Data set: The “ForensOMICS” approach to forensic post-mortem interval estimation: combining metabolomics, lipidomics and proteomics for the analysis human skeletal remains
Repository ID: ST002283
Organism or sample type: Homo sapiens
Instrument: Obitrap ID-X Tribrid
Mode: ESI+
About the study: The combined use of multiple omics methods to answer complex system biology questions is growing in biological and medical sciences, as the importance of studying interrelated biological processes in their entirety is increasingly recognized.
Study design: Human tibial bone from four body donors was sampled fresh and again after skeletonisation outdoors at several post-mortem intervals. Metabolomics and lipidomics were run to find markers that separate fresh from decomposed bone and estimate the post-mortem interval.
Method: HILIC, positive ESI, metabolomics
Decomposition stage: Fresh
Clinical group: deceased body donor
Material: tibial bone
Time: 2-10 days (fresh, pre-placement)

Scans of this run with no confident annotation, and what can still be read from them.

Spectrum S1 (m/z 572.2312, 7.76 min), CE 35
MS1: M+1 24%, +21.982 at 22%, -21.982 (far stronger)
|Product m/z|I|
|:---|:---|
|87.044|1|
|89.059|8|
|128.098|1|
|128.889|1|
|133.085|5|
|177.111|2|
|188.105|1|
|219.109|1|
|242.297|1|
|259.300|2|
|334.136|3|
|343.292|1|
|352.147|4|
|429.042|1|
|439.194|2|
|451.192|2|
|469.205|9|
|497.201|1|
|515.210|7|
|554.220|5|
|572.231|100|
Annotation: Ion C25H35N5NaO9+, likely [M+Na]+ of C25H35N5O9; structure open. Likely class: Polypeptides.
Peak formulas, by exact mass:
  87.044 C4H7O2+
  89.059 C4H9O2+
  133.085 C6H13O3+
  188.105 C10H12N4+•
  219.109 C10H16N2NaO2+
  334.136 C14H21N3NaO5+
  497.201 C25H29N4O7+ loss of H6NNaO2
  554.220 C25H33N5NaO8+ loss of H2O
  572.231 C25H35N5NaO9+ precursor

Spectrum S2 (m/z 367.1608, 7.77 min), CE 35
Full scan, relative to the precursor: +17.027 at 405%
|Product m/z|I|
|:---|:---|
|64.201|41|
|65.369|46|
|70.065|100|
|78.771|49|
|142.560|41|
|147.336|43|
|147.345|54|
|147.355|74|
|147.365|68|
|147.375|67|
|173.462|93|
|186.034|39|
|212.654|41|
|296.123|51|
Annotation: Best ion formula, uncertain: C16H23N4O6+. This ion alone may not settle the call. Some main peaks are unassigned, so the spectrum may be mixed.

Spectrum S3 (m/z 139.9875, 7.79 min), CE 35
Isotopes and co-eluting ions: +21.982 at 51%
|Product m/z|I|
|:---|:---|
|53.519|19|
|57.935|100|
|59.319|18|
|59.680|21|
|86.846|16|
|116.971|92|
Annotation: Reads as inorganic or metal-containing ion.

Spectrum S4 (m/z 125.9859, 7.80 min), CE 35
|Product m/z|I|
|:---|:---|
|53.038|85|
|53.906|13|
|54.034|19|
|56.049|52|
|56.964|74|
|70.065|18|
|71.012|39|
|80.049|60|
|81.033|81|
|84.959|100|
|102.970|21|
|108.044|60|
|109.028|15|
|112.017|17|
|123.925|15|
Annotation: No confident formula. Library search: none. The spectrum may be mixed.

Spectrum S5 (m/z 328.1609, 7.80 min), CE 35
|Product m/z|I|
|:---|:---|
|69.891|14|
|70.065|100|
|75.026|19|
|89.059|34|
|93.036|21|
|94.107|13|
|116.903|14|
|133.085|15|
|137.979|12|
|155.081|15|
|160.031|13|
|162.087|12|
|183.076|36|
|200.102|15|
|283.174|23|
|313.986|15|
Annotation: Best ion formula, uncertain: C13H22N5O5+. The spectrum may be mixed.
Peak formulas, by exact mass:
  70.065 C4H8N+
  89.059 C4H9O2+
  133.085 C6H13O3+
  155.081 C7H11N2O2+
  162.087 C5H12N3O3+
  183.076 C8H11N2O3+
  200.102 C8H14N3O3+

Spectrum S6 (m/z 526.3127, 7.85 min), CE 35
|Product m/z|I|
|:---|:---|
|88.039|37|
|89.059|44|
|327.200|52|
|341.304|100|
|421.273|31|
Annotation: Likely the lipid LPS 18:0 (C24H48NO9P, [M+H]+). The spectrum may be mixed.
Peak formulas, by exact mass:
  88.039 C3H6NO2+
  89.059 C4H9O2+
  341.304 C21H41O3+

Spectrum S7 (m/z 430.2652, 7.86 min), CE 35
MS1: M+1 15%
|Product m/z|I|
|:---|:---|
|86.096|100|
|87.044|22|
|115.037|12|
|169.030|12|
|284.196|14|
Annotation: Best ion formula, uncertain: C19H36N5O6+. This scan alone may not settle the call.
Peak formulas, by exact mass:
  86.096 C5H12N+
  87.044 C4H7O2+
  284.196 C14H26N3O3+

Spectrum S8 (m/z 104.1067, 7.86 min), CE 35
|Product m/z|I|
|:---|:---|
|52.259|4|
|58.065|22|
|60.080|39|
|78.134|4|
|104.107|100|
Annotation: Tentatively Choline, C[N+](C)(C)CCO (C5H14NO, [M]+). Likely class: Organonitrogen compounds.
Peak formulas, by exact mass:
  58.065 C3H8N+ loss of C2H6O
  60.080 C3H10N+ loss of C2H4O
  104.107 C5H14NO+ precursor
Possible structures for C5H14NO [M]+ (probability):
  Choline, C[N+](C)(C)CCO (58%)
  other (42%)

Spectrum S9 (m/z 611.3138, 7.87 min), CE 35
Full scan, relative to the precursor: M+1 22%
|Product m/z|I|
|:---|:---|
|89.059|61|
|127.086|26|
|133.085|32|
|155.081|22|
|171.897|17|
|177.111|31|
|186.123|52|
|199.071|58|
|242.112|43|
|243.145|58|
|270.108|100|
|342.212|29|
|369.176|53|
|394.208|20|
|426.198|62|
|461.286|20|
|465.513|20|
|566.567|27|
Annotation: No confident formula. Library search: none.

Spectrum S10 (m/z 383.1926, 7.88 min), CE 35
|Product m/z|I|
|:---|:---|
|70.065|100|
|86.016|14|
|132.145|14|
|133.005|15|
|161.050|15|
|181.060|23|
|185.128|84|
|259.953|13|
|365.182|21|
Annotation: Neutral losses: H2O to 365.182. No confident formula. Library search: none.

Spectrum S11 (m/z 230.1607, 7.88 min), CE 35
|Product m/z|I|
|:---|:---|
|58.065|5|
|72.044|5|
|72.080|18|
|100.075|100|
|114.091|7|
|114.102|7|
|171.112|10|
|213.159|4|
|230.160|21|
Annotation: Ion C9H20N5O2+, likely [M+H]+ of C9H19N5O2; structure open. The spectrum may be mixed.
Peak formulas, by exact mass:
  58.065 C3H8N+
  72.044 C3H6NO+
  72.080 C4H10N+
  100.075 C5H10NO+
  114.091 C6H12NO+
  114.102 C5H12N3+
  171.112 C8H15N2O2+ loss of CH5N3
  230.160 C9H20N5O2+ precursor
Possible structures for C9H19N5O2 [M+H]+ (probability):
  CC(=O)NCC(=O)NCCCCNC(=N)N (in silico) (9%)
  CC(NC=O)C(=O)NCCCCNC(=N)N (in silico) (4%)
  CCNC(=O)C(=O)NCCCCNC(=N)N (in silico) (3%)
  other (84%)

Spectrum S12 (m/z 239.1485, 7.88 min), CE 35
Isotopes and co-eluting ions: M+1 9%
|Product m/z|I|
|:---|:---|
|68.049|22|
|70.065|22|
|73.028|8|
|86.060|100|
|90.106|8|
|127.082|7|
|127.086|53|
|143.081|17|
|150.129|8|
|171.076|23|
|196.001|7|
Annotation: No confident formula. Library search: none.

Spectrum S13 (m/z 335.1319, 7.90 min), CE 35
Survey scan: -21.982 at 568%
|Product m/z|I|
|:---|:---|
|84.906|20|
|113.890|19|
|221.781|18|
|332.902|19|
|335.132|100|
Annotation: Best ion formula, uncertain: C13H20N4NaO5+. This scan alone may not settle the call.

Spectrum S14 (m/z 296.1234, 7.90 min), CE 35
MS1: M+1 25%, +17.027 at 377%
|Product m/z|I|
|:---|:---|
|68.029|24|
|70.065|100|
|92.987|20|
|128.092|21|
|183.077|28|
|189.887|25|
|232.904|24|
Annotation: Composition C13H18N3O5+; not identified further. This scan alone may not settle the call.

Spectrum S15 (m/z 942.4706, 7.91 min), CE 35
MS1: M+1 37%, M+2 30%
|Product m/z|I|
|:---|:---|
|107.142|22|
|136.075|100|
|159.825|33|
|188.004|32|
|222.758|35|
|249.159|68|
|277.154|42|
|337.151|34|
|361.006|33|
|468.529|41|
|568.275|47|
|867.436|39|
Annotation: Neutral losses: C2H5NO2 to 867.436. No confident formula. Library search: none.

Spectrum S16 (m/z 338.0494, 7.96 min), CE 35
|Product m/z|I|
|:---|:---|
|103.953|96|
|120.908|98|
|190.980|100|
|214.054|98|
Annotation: Reads as inorganic or metal-containing ion.

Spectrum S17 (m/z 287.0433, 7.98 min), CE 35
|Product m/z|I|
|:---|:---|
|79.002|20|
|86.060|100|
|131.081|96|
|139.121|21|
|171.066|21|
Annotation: Tentative formulas, best first: C9H11N4O5S+ 0.13. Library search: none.

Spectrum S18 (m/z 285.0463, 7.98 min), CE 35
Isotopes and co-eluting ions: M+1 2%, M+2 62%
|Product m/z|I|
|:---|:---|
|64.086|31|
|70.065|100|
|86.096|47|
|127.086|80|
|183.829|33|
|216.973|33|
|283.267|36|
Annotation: Likely Sulfaethidole, CCc1nnc(NS(=O)(=O)c2ccc(N)cc2)s1 or a close isomer (C10H12N4O2S2, [M+H]+). This scan alone may not settle the call.
Peak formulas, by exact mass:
  70.065 C4H8N+
  127.086 C6H11N2O+
Possible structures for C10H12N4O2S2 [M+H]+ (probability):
  Sulfaethidole, CCc1nnc(NS(=O)(=O)c2ccc(N)cc2)s1 (35%)
  other (65%)

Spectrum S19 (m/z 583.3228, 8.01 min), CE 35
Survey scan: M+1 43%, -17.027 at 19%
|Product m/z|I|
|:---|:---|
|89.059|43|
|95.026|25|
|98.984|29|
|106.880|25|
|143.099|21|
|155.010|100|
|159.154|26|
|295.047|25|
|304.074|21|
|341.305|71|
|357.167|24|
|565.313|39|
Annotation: Best ion formula, uncertain: C27H52O11P+. This scan alone may not settle the call.

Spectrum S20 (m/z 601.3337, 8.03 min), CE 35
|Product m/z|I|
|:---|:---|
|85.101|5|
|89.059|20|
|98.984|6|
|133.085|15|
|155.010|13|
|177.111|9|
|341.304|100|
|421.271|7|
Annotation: Likely the lipid LPI 18:0 (C27H53O12P, [M+H]+). The spectrum may be mixed.
Peak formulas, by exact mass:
  85.101 C6H13+
  89.059 C4H9O2+
  98.984 H4O4P+
  133.085 C6H13O3+
  155.010 C3H8O5P+
  177.111 C8H17O4+
  341.304 C21H41O3+
  421.271 C21H42O6P+

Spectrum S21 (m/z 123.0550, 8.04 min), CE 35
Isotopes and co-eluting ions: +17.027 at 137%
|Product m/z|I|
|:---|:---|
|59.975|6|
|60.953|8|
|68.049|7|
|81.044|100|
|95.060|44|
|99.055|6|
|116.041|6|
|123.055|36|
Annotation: [M+H-H2O]+ of C6H8N2O2, probably imidazole propionate, O=C(O)CCc1c[nH]cn1. Likely class: Azoles.
Peak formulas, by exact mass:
  68.049 C4H6N+ loss of C2HNO
  81.044 C4H5N2+ loss of C2H2O
  95.060 C5H7N2+ loss of CO
  123.055 C6H7N2O+ precursor
Possible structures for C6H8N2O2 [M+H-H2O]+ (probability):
  imidazole propionate, O=C(O)CCc1c[nH]cn1 (81%)
  other (19%)

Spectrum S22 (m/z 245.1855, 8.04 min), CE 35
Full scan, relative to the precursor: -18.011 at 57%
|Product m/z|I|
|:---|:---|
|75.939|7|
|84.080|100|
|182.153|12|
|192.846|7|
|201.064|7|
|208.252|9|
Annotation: Tentatively 6-amino-2-(hexanoylamino)hexanoic acid, CCCCCC(=O)NC(CCCCN)C(=O)O (C12H24N2O3, [M+H]+). Likely class: Carboxylic acids and derivatives.
Peak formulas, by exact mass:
  84.080 C5H10N+
  182.153 C11H20NO+ loss of CH5NO2
Possible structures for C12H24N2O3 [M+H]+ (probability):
  6-amino-2-(hexanoylamino)hexanoic acid, CCCCCC(=O)NC(CCCCN)C(=O)O (57%)
  2-amino-6-(hexanoylamino)hexanoic acid, CCCCCC(=O)NCCCCC(N)C(=O)O (5%)
  other (38%)
